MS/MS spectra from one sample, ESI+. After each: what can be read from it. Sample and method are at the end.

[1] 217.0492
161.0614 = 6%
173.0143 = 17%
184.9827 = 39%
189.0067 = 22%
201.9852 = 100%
Best ion formula, uncertain: C12H9O4+. This scan alone may not settle the call. Some main peaks are unassigned, so the spectrum may be mixed. Elutes at 4052 s. Energy setting: 35.

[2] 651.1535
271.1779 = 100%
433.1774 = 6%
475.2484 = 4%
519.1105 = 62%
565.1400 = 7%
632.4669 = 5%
Best ion formula, uncertain: C27H32NaO17+. Some main peaks are unassigned, so the spectrum may be mixed. Elutes at 4051 s. Energy setting: 35.

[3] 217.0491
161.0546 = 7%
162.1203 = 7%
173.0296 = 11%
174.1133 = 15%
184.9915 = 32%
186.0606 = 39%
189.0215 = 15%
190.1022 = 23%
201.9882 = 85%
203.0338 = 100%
Best ion formula, uncertain: C12H9O4+. This scan alone may not settle the call. Some main peaks are unassigned, so the spectrum may be mixed. Elutes at 4062 s. Energy setting: 35.

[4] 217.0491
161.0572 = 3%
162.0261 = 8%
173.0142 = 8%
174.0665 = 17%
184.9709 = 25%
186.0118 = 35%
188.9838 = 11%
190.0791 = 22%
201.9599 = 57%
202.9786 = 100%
Best ion formula, uncertain: C12H9O4+. This scan alone may not settle the call. Some main peaks are unassigned, so the spectrum may be mixed. Elutes at 4059 s. Energy setting: 35.

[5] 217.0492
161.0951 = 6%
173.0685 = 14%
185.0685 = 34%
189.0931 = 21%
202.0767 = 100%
Best ion formula, uncertain: C12H9O4+. This scan alone may not settle the call. Some main peaks are unassigned, so the spectrum may be mixed. Elutes at 4095 s. Energy setting: 35.

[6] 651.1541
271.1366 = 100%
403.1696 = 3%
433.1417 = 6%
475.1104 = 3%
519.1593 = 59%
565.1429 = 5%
Candidate ion formulas, none certain: C23H32N4O16P+ 0.14. Elutes at 4042 s. Energy setting: 35.

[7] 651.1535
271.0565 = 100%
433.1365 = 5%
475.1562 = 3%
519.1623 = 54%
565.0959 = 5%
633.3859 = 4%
Candidate ion formulas, none certain: C23H32N4O16P+ 0.14. Elutes at 4070 s. Energy setting: 35.

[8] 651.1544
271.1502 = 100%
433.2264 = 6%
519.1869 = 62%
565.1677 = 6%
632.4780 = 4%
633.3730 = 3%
Candidate ion formulas, none certain: C21H37N2O17P2+ 0.15. Elutes at 4068 s. Energy setting: 35.

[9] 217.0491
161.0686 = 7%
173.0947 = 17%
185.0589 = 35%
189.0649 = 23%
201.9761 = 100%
Best ion formula, uncertain: C12H9O4+. This scan alone may not settle the call. Some main peaks are unassigned, so the spectrum may be mixed. Elutes at 4048 s. Energy setting: 35.

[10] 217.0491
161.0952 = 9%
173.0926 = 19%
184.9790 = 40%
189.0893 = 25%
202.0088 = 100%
Best ion formula, uncertain: C12H9O4+. This scan alone may not settle the call. Some main peaks are unassigned, so the spectrum may be mixed. Elutes at 4056 s. Energy setting: 35.

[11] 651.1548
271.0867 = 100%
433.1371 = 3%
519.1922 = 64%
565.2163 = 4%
Candidate ion formulas, none certain: C23H32N4O16P+ 0.13. Elutes at 4089 s. Energy setting: 35.

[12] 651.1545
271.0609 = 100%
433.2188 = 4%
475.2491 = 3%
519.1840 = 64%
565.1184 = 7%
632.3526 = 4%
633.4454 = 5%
Candidate ion formulas, none certain: C29H31O17+ 0.89. Top candidate: [M+H]+ of C29H30O17. Assuming C29H31O17+: fragments: 565.1184 C25H25O15+, 519.1840 C26H31O11+, 271.0609 C15H11O5+. Elutes at 4080 s. Energy setting: 35.

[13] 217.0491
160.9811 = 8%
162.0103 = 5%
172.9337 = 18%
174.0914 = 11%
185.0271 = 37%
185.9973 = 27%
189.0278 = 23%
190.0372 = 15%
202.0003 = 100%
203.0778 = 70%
Best ion formula, uncertain: C12H9O4+. This scan alone may not settle the call. Some main peaks are unassigned, so the spectrum may be mixed. Elutes at 4061 s. Energy setting: 35.

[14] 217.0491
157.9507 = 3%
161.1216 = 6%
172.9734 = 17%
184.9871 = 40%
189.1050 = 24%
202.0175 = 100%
Best ion formula, uncertain: C12H9O4+. This scan alone may not settle the call. Some main peaks are unassigned, so the spectrum may be mixed. Elutes at 4060 s. Energy setting: 35.

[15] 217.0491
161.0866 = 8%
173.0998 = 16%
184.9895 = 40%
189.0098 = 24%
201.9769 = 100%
Best ion formula, uncertain: C12H9O4+. This scan alone may not settle the call. Some main peaks are unassigned, so the spectrum may be mixed. Elutes at 4054 s. Energy setting: 35.

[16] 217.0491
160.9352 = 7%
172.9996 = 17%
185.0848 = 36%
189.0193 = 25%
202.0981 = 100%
Best ion formula, uncertain: C12H9O4+. This scan alone may not settle the call. Some main peaks are unassigned, so the spectrum may be mixed. Elutes at 4050 s. Energy setting: 35.

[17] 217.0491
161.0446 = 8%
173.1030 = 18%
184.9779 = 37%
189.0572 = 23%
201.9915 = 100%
Best ion formula, uncertain: C12H9O4+. This scan alone may not settle the call. Some main peaks are unassigned, so the spectrum may be mixed. Elutes at 4058 s. Energy setting: 35.

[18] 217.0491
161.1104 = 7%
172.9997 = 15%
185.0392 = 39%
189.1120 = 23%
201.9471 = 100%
Best ion formula, uncertain: C12H9O4+. This scan alone may not settle the call. Some main peaks are unassigned, so the spectrum may be mixed. Elutes at 4062 s. Energy setting: 35.

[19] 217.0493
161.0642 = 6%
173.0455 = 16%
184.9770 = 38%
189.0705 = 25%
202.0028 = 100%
Best ion formula, uncertain: C12H9O4+. This scan alone may not settle the call. Some main peaks are unassigned, so the spectrum may be mixed. Elutes at 4047 s. Energy setting: 35.

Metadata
Listed for the study as a whole: Petroselinum crispum, blank sample
MS platform: LTQ-FT (Thermo Fisher Scientific)
Sample metadata: cultivar: Paramount; tissue: shoot; treatment: cultivation shelf grown, 15N labeled; organism: Petroselinum crispum
Study: LC-MS analysis of parsley
